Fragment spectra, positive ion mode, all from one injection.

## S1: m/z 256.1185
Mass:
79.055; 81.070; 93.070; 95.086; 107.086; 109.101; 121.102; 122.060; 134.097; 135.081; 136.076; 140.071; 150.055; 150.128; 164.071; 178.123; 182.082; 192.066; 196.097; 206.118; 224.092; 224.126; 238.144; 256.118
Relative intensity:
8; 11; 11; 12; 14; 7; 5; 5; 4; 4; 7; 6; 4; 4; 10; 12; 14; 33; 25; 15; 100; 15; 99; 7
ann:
-; C6H9+; C7H9+; C7H11+; C8H11+; C8H13+; C9H13+; C7H8NO+; C9H12N+; C9H11O+; C8H10NO+; C7H10NO2+; C8H8NO2+; C10H16N+; C9H10NO2+ (loss of C3H8O3); C11H16NO+ (loss of CH2O4); C9H12NO3+ (loss of C3H6O2); C10H10NO3+ (loss of C2H8O2); C10H14NO3+ (loss of C2H4O2); -; C11H14NO4+ (loss of CH4O); -; -; C12H18NO5+ precursor
-> Composition C12H18NO5+; not identified further. A better scan would help confirm this. Estimated probability 0.97. Observed at 283 s.

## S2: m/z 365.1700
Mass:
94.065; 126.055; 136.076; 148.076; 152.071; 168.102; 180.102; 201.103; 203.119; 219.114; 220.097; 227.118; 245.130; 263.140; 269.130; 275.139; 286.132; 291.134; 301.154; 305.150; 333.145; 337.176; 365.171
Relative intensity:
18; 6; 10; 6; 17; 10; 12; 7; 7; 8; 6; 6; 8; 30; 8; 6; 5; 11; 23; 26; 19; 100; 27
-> Mass differences fit C2H4O2 to 305.150, CH2O2 + H2O to 301.154. By mass alone: 168.102 C9H14NO2+, 152.071 C8H10NO2+, 136.076 C8H10NO+, 126.055 C6H8NO2+, 94.065 C6H8N+. Observed at 307 s.

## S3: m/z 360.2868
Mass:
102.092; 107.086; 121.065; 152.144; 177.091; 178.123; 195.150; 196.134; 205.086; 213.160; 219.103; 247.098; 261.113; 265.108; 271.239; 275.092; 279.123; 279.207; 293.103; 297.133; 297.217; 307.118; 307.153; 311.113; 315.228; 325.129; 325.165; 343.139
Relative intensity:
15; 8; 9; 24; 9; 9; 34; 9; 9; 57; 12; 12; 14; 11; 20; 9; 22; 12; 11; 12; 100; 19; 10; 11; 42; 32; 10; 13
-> Mass differences fit C2H7N to 315.228. By mass alone: 152.144 C10H18N+, 121.065 C8H9O+, 107.086 C8H11+, 102.092 C5H12NO+. Candidate ion formulas, none certain: C18H38N3O4+ (51% of fragment height). Observed at 281 s.

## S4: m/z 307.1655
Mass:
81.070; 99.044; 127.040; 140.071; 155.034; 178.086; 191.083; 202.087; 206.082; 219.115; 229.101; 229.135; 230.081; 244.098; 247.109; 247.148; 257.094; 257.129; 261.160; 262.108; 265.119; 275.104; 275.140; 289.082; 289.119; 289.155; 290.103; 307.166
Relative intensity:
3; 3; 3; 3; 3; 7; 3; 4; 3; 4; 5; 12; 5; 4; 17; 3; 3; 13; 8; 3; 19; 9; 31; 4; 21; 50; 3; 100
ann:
C6H9+; C5H7O2+; C6H7O3+; C7H10NO2+; C7H7O4+; C10H12NO2+; C10H11N2O2+; C12H12NO2+; C11H12NO3+; -; -; C14H17N2O+ (loss of C2H6O3); C13H12NO3+ (loss of C3H11NO); C14H14NO3+ (loss of C2H9NO); C13H15N2O3+ (loss of C3H8O); -; -; C15H17N2O2+ (loss of CH6O2); C15H21N2O2+ (loss of CH2O2); C14H16NO4+ (loss of C2H7N); C13H17N2O4+ (loss of C3H6); -; C15H19N2O3+ (loss of CH4O); -; -; C16H21N2O3+ (loss of H2O); -; C16H23N2O4+ precursor
-> Ion C16H23N2O4+, likely [M+H]+ of C16H22N2O4; structure open. Estimated probability 0.84. Observed at 251 s.

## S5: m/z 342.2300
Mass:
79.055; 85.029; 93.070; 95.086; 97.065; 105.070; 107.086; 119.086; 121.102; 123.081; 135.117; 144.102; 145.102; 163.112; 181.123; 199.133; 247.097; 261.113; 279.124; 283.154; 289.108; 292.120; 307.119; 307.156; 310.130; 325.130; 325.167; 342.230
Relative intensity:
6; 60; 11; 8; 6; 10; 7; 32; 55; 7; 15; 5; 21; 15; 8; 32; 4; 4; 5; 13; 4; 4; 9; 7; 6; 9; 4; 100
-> By mass alone: 163.112 C11H15O+, 135.117 C10H15+, 123.081 C8H11O+, 121.102 C9H13+, 119.086 C9H11+, 107.086 C8H11+, 105.070 C8H9+, 97.065 C6H9O+, 95.086 C7H11+, 93.070 C7H9+, 85.029 C4H5O2+, 79.055 C6H7+. Observed at 302 s.

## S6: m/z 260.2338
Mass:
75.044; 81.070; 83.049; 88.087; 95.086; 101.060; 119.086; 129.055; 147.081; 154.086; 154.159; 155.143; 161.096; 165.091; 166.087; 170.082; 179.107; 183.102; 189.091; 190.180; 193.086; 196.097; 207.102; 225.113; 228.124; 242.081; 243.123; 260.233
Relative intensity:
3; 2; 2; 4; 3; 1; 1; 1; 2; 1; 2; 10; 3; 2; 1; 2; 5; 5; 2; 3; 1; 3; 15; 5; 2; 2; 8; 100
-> By mass alone: 155.143 C10H19O+, 154.159 C10H20N+, 101.060 C5H9O2+, 95.086 C7H11+, 88.087 C3H10N3+, 81.070 C6H9+, 75.044 C3H7O2+. Observed at 280 s.

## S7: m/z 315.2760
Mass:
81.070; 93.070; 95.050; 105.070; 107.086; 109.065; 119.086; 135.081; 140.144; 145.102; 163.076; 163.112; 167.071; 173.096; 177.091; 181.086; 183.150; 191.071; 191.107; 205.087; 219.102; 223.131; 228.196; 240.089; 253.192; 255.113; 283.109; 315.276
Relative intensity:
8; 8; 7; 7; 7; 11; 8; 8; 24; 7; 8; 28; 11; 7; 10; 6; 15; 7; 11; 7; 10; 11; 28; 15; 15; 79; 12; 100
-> By mass alone: 140.144 C9H18N+, 109.065 C7H9O+, 107.086 C8H11+, 105.070 C8H9+, 95.050 C6H7O+, 93.070 C7H9+, 81.070 C6H9+. Observed at 284 s.

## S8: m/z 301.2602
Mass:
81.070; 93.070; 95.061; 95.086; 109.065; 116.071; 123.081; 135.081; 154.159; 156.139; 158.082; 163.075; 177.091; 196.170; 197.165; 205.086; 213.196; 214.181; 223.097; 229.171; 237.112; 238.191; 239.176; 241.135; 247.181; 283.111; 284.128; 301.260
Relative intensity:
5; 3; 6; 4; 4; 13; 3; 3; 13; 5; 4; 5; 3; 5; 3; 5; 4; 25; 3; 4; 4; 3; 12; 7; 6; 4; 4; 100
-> By mass alone: 156.139 C9H18NO+, 154.159 C10H20N+, 116.071 C5H10NO2+, 95.086 C7H11+, 95.061 C5H7N2+, 93.070 C7H9+, 81.070 C6H9+. Observed at 264 s.

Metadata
Source given for the study: environmental samples
Mass spectrometer: Q Exactive
Sample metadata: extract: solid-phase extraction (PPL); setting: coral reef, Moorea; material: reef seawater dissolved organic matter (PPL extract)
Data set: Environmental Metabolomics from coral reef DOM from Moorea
